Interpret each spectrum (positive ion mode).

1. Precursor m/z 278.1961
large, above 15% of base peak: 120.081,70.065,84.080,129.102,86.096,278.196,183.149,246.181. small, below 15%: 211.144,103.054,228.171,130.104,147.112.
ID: Formula candidates: C13H28NO5+ 0.69. Low-mass fragments fit 86.096 C5H12N+, 84.080 C5H10N+, 70.065 C4H8N+. RT 5.3 min.

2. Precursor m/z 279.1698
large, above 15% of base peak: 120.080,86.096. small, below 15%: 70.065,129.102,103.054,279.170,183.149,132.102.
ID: Tentatively H-Leu-Phe-OH, CC(C)CC(N)C(=O)NC(Cc1ccccc1)C(=O)O or a related isomer (C15H22N2O3, [M+H]+). Likely class: Carboxylic acids and derivatives. Estimated probability 0.68. RT 5.3 min.
Annotated peaks: 279.170 precursor; 129.102 C6H13N2O+; 120.080 C8H10N+; 103.054 C8H7+; 86.096 C5H12N+; 70.065 C4H8N+
Possible structures for C15H22N2O3 [M+H]+ (probability): H-Leu-Phe-OH, CC(C)CC(N)C(=O)NC(Cc1ccccc1)C(=O)O 0.31; Phenylalanylisoleucine, CCC(C)C(NC(=O)C(N)Cc1ccccc1)C(=O)O 0.11; H-Ile-Phe, CCC(C)C(N)C(=O)NC(Cc1ccccc1)C(=O)O 0.08; H-Phe-Leu-OH, CC(C)CC(NC(=O)C(N)Cc1ccccc1)C(=O)O 0.03; none of these 0.47

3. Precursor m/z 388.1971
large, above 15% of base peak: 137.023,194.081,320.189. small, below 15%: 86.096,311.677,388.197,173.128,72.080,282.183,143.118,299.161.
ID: Low-mass fragments fit 173.128 C8H17N2O2+, 86.096 C5H12N+, 72.080 C4H10N+. RT 5.6 min.

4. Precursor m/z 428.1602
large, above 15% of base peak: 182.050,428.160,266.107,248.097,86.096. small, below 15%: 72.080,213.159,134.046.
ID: Likely formula C17H25N5O6S ([M+H]+, ion C17H26N5O6S+). Estimated probability 0.76. RT 5.7 min.
Annotated peaks: 428.160 precursor; 266.107 C11H16N5OS+; 248.097 C11H14N5S+; 213.159 C11H21N2O2+; 182.050 C6H8N5S+; 86.096 C5H12N+; 72.080 C4H10N+
Possible structures for C17H25N5O6S [M+H]+ (probability): CSc1nc(NCC=C(C)COC2OC(CO)C(O)C(O)C2O)c2[nH]cnc2n1 (in silico) 0.11; none of these 0.89

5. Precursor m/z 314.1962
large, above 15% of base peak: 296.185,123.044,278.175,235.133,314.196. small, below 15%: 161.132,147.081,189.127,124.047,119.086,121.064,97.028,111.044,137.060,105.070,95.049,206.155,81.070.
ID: Likely formula C16H27NO5 ([M+H]+, ion C16H28NO5+). Estimated probability 0.81. RT 6.8 min.
Annotated peaks: 314.196 precursor; 296.185 C16H26NO4+ loss of H2O; 278.175 C16H24NO3+ loss of 2 H2O; 235.133 C14H19O3+ loss of C2H9NO2; 206.155 C13H20NO+; 189.127 C13H17O+; 161.132 C12H17+; 147.081 C10H11O+; 137.060 C8H9O2+; 123.044 C7H7O2+; 121.064 C8H9O+; 119.086 C9H11+; 111.044 C6H7O2+; 105.070 C8H9+; 97.028 C5H5O2+; 95.049 C6H7O+; 81.070 C6H9+

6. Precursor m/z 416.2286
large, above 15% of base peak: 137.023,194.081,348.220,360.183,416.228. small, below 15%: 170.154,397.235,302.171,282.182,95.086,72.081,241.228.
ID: Low-mass fragments fit 170.154 C10H20NO+, 95.086 C7H11+. RT 7.3 min.

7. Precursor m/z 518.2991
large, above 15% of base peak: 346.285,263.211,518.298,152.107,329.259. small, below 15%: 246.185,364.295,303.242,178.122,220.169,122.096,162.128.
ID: Formula candidates: C29H41N3NaO4+ 0.17. Low-mass fragments fit 152.107 C9H14NO+. RT 8.4 min.

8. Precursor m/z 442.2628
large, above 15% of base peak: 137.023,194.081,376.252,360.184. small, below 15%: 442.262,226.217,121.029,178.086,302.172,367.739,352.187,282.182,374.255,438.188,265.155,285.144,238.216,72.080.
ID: Formula candidates: C23H40NO5S+ 0.26. RT 9.7 min.

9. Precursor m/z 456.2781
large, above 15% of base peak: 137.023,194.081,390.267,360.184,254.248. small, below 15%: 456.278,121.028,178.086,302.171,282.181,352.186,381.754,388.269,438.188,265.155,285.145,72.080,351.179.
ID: Formula candidates: C24H42NO5S+ 0.80. Under C24H42NO5S+: peaks explained: 390.267 C20H40NO4S+, 360.184 C17H30NO5S+, 254.248 C16H32NO+, 194.081 C10H12NO3+, 178.086 C10H12NO2+, 137.023 C7H5O3+, 121.028 C7H5O2+. RT 10.8 min.

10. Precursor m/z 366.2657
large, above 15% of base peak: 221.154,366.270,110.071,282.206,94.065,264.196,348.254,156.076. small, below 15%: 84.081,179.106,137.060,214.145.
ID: Precursor loses H2O to 348.254. Low-mass fragments fit 156.076 C6H10N3O2+, 137.060 C8H9O2+, 110.071 C5H8N3+, 94.065 C6H8N+, 84.081 C5H10N+. RT 11.2 min.

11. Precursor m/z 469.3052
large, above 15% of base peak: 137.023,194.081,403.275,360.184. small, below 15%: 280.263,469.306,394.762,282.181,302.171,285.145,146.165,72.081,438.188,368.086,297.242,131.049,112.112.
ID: Formula candidates: C28H41N2O4+ 0.53. Top candidate: [M+H]+ of C28H40N2O4. Under C28H41N2O4+: assigned ions: 403.275 C27H35N2O+, 280.263 C18H34NO+, 194.081 C10H12NO3+, 137.023 C7H5O3+. RT 11.2 min.

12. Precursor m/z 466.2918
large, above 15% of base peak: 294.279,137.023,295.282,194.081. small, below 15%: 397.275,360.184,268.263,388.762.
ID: Formula candidates: C22H45NO7P+ 0.14; C24H40N3O6+ 0.10. RT 11.5 min.

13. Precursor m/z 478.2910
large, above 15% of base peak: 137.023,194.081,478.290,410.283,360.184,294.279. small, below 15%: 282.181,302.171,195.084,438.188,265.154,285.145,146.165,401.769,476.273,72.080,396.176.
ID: Formula candidates: C25H40N3O6+ 0.30. RT 11.6 min.

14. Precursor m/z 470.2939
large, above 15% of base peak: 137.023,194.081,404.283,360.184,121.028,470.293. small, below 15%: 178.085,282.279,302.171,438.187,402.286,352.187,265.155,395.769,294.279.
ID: Formula candidates: C25H44NO5S+ 0.73. Under C25H44NO5S+: fragments: 404.283 C21H42NO4S+, 360.184 C17H30NO5S+, 294.279 C19H36NO+, 282.279 C18H36NO+, 194.081 C10H12NO3+, 178.085 C10H12NO2+, 137.023 C7H5O3+, 121.028 C7H5O2+. RT 11.8 min.

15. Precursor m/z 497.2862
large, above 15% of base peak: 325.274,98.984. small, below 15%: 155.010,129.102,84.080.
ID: Ion formula probably C23H46O9P+. Likely class: Glycerophospholipids. Estimated probability 0.68. RT 12.2 min.
Annotated peaks: 325.274 C20H37O3+; 155.010 C3H8O5P+; 98.984 H4O4P+

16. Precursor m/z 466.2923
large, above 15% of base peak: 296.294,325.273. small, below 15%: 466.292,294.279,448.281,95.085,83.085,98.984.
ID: A weak lead: LPE 17:1, C22H44NO7P, [M+H]+. Estimated probability 0.58. RT 12.4 min.
Annotated peaks: 466.292 precursor; 448.281 C22H43NO6P+ loss of H2O; 325.273 C20H37O3+; 296.294 C19H38NO+; 294.279 C19H36NO+

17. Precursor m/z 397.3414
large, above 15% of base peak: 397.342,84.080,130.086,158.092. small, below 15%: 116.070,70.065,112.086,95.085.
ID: A weak lead: FA 17:1 amide of lysine, C23H44N2O3, [M+H]+. Estimated probability 0.63. RT 12.4 min.
Annotated peaks: 397.342 precursor; 130.086 C6H12NO2+; 116.070 C5H10NO2+; 95.085 C7H11+; 84.080 C5H10N+; 70.065 C4H8N+

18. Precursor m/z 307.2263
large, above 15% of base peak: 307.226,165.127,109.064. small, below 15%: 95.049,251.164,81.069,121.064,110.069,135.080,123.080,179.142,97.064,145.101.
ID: Likely formula C19H30O3 ([M+H]+, ion C19H31O3+). Estimated probability 0.75. RT 12.5 min.
Annotated peaks: 307.226 precursor; 251.164 C15H23O3+ loss of C4H8; 165.127 C11H17O+; 121.064 C8H9O+; 109.064 C7H9O+; 95.049 C6H7O+; 81.069 C6H9+
Possible structures for C19H30O3 [M+H]+ (probability): 9-(3-methyl-5-pentylfuran-2-yl)non-8-enoic acid, CCCCCc1cc(C)c(C=CCCCCCCC(=O)O)o1 0.20; none of these 0.80

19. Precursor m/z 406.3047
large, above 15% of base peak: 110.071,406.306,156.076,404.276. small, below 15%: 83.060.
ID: Likely formula C23H39N3O3 ([M+H]+, ion C23H40N3O3+). Likely class: Carboxylic acids and derivatives. Estimated probability 0.97. RT 12.5 min.
Annotated peaks: 406.306 precursor; 156.076 C6H10N3O2+; 110.071 C5H8N3+

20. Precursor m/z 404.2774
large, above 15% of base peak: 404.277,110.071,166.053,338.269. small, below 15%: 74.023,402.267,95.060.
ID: Low-mass fragments fit 110.071 C5H8N3+, 74.023 C2H4NO2+. RT 12.5 min.

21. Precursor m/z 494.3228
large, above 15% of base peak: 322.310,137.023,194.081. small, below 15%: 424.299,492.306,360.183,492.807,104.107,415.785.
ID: Formula candidates: C26H44N3O6+ 0.58. Top candidate: [M+H]+ of C26H43N3O6. Under C26H44N3O6+: peaks explained: 322.310 C21H40NO+, 194.081 C10H12NO3+, 137.023 C7H5O3+, 104.107 C5H14NO+. RT 12.6 min.

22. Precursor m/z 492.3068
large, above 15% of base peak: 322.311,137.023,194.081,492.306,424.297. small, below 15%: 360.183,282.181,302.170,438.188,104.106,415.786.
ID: Formula candidates: C26H42N3O6+ 0.34. Low-mass fragments fit 104.106 C5H14NO+. RT 12.7 min.

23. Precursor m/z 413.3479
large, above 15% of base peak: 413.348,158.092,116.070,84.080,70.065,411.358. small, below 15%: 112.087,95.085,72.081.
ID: [M+H]+ of C22H44N4O3; probably C16:0 N-Acyl Arginine, CCCCCCCCCCCCCCCC(=O)NC(CCCN=C(N)N)C(=O)O or a near isomer. Likely class: Carboxylic acids and derivatives. Estimated probability 0.73. RT 13.1 min.
Annotated peaks: 413.348 precursor; 158.092 C6H12N3O2+; 116.070 C5H10NO2+; 112.087 C5H10N3+; 95.085 C7H11+; 84.080 C5H10N+; 72.081 C4H10N+; 70.065 C4H8N+
Possible structures for C22H44N4O3 [M+H]+ (probability): C16:0 N-Acyl Arginine, CCCCCCCCCCCCCCCC(=O)NC(CCCN=C(N)N)C(=O)O 0.19; CCCCCCCCCCCCCCCC(=O)N(CCCC(N)C(=O)O)C(=N)N 0.12; none of these 0.69

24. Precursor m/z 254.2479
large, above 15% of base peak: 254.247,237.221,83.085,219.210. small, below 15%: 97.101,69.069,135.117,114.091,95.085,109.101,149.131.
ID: Likely formula C16H31NO ([M+H]+, ion C16H32NO+). Estimated probability 0.76. RT 14.2 min.
Annotated peaks: 254.247 precursor; 237.221 C16H29O+ loss of NH3; 219.210 C16H27+ loss of H2O + NH3; 135.117 C10H15+; 114.091 C6H12NO+; 109.101 C8H13+; 97.101 C7H13+; 95.085 C7H11+; 83.085 C6H11+; 69.069 C5H9+

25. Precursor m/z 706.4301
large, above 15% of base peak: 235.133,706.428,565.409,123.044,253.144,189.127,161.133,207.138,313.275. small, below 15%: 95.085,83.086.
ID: Precursor loses C2H8NO4P to 565.409. Low-mass fragments fit 161.133 C12H17+, 123.044 C7H7O2+, 95.085 C7H11+, 83.086 C6H11+. RT 14.2 min.

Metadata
Source: Alteromonas
Mass spectrometer: impact II
Strain: Cnat-2-8
Extract: Lyophilized
Medium: agar
Title: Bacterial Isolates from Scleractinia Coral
